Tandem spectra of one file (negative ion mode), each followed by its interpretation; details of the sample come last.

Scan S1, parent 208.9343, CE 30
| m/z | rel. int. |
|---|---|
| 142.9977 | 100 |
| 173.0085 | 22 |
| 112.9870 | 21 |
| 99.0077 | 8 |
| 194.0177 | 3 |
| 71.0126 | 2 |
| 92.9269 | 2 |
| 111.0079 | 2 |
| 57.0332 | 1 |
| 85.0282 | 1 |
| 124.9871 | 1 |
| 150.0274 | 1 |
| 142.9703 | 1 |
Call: Unknown. The spectrum may be mixed. Elutes at 399 s.

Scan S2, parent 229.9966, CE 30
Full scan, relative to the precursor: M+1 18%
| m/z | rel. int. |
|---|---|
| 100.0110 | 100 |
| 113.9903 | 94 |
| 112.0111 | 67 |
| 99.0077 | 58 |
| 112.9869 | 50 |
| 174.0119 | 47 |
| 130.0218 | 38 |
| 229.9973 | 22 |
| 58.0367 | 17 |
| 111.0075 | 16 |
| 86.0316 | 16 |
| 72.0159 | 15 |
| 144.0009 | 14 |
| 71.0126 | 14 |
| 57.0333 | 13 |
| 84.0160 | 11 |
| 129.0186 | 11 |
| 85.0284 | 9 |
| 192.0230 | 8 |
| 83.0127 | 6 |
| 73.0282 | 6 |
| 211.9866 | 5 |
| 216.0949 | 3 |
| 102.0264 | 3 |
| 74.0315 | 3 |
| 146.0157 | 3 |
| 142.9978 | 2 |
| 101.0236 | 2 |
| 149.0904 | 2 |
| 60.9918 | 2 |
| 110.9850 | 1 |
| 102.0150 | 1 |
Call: Unassigned. Elutes at 399 s.

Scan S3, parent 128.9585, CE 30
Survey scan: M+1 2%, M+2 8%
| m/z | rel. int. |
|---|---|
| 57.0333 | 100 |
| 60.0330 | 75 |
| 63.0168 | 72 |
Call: Tentative composition C3HN2S2-. Elutes at 404 s.

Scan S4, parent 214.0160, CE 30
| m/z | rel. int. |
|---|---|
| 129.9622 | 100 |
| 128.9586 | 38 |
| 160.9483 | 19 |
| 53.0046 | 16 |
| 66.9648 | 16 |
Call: Likely inorganic or metal-containing ion. Estimated probability 0.65. The spectrum may be mixed. Elutes at 411 s.

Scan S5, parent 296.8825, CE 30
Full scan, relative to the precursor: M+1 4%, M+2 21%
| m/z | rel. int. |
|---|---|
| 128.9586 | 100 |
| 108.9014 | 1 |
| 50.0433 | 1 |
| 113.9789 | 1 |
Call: Likely inorganic or metal-containing ion. Estimated probability 0.65. Elutes at 421 s.

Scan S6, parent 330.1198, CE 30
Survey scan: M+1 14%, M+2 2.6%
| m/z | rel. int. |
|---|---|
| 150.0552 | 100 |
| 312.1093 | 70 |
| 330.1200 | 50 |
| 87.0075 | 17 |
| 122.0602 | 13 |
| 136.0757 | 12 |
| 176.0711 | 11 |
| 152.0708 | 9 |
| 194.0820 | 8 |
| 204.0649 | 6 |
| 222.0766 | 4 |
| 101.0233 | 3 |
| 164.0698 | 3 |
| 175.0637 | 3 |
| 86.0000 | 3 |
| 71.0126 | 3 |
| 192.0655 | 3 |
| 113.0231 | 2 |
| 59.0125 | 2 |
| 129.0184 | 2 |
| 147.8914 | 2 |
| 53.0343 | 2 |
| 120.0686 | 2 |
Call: Losses from the precursor: C6H12O6 to 150.0552. Elutes at 428 s.

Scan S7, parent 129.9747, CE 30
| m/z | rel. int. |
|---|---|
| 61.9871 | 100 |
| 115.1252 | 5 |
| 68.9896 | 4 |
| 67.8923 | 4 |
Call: Likely inorganic or metal-containing ion. Estimated probability 0.65. Elutes at 430 s.

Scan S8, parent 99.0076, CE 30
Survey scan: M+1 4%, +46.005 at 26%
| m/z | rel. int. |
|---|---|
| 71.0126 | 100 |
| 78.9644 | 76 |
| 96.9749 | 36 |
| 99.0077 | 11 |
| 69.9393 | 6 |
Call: Ion C4H3O3-, likely [M-H]- of C4H4O3; structure open. Elutes at 450 s.

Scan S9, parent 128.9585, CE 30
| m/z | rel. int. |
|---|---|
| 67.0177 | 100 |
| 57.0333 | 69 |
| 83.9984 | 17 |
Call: Tentative composition C3HN2S2-. Some main peaks are unassigned, so the spectrum may be mixed. The spectrum may be mixed. Elutes at 452 s.

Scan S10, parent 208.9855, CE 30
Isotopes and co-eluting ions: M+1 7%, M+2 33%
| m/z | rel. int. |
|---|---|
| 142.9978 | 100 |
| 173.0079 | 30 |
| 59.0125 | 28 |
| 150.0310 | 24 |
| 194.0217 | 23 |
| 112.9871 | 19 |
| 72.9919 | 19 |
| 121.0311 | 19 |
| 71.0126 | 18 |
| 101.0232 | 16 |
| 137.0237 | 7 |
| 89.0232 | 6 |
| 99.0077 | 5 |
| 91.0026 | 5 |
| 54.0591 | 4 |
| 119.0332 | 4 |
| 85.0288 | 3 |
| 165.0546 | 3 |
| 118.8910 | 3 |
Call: Tentatively Dehydroascorbic acid, O=C1OC(C(O)CO)C(=O)C1=O (C6H6O6, [M+Cl]-). Likely class: Lactones. Estimated probability 0.64. Elutes at 453 s.
Possible structures (probability): Dehydroascorbic acid, O=C1OC(C(O)CO)C(=O)C1=O as [M+Cl]- (0.64) | O=C1OC(C(O)CO)C(OCl)C1=O as [M-H]- (0.05) | not listed (0.31)
Peaks: 59.0125 = C2H3O2- | 71.0126 = C3H3O2- | 72.9919 = C2HO3- | 89.0232 = C3H5O3- | 91.0026 = C2H3O4- | 99.0077 = C4H3O3- | 101.0232 = C4H5O3- | 112.9871 = C4HO4- | 142.9978 = C5H3O5- | 173.0079 = C6H5O6-

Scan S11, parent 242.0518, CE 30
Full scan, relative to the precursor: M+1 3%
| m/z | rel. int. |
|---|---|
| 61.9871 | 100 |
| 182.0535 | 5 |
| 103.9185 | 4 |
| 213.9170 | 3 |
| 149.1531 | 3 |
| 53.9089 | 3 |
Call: Losses from the precursor: C6H12O6 to 61.9871. Formula candidates: C6H12NO9-, score 0.43. Elutes at 454 s.

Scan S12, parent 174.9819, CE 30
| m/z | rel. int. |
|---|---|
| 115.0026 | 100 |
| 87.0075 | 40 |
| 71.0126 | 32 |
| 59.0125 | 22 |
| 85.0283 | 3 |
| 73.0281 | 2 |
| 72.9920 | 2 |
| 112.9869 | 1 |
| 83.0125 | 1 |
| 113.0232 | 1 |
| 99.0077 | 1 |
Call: Not annotated. The spectrum may be mixed. Elutes at 457 s.

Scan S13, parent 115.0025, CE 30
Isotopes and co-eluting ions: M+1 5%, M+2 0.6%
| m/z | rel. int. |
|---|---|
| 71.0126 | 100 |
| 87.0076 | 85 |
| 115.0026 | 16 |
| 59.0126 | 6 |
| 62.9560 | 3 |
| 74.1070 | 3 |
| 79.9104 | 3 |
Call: Losses from the precursor: CO to 87.0076, CO2 to 71.0126. Elutes at 458 s.

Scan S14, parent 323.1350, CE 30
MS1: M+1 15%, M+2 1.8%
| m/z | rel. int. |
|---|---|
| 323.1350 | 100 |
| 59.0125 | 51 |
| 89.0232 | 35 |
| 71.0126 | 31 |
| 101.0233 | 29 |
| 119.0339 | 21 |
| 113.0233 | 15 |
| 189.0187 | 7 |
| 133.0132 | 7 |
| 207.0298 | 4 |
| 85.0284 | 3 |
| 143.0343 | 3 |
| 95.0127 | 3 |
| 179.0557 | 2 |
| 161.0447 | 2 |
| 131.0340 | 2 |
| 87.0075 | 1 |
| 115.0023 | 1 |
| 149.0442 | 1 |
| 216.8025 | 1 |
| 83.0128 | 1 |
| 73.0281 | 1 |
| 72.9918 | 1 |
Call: Formula candidates: C13H23O9-, score 0.86. Under C13H23O9-: assigned ions: 179.0557 C6H11O6-, 143.0343 C6H7O4-, 133.0132 C4H5O5-, 119.0339 C4H7O4-, 113.0233 C5H5O3-, 101.0233 C4H5O3-, 95.0127 C5H3O2-, 89.0232 C3H5O3-, 85.0284 C4H5O2-, 71.0126 C3H3O2-, 59.0125 C2H3O2-. Elutes at 458 s.

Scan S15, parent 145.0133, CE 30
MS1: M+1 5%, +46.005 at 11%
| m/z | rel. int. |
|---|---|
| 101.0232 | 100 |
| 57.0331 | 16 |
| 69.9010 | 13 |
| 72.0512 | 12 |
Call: Tentative composition C5H5O5-. Estimated probability 0.55. Elutes at 460 s.
Possible structures for C5H6O5 [M-H]- (probability): Alpha-ketoglutaric acid, O=C(O)CCC(=O)C(=O)O (0.32) | not listed (0.68)
Peaks: 57.0331 = C3H5O- | 101.0232 = C4H5O3-

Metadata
Organism or sample type: Arabidopsis thaliana
Instrument: Thermo Q Exactive HF hybrid Orbitrap
Run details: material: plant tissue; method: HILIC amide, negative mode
Title: Arabidopsis Nit1 knockout metabolomics
